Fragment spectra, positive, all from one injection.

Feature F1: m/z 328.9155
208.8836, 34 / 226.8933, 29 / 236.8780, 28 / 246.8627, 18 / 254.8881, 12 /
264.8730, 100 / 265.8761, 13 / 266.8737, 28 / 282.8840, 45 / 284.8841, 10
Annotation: Reads as inorganic or metal-containing ion. Confidence 0.80. Observed at 5.8 min.

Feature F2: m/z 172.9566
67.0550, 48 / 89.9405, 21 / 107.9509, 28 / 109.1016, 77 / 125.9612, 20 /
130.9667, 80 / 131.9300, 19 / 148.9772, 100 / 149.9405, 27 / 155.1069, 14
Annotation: Reads as inorganic or metal-containing ion. Confidence 0.80. Observed at 2.1 min.

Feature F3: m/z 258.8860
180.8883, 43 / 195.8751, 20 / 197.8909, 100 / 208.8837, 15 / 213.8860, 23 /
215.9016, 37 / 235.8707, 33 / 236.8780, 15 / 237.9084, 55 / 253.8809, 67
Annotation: Reads as inorganic or metal-containing ion. Confidence 0.80. Observed at 9.0 min.

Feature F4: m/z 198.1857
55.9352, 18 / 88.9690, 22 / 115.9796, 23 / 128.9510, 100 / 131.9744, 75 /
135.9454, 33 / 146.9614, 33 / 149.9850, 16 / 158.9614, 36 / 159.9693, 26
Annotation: Reads as inorganic or metal-containing ion. Confidence 0.80. Observed at 3.6 min.

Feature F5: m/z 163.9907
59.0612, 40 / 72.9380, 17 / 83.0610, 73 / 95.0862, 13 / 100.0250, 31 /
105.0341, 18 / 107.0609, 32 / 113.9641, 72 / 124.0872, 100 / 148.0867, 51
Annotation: No confident formula. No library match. Observed at 5.9 min.

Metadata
Mass spectrometer: Q Exactive
Study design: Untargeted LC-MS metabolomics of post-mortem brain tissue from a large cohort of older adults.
Sample metadata: run type: blank
Title: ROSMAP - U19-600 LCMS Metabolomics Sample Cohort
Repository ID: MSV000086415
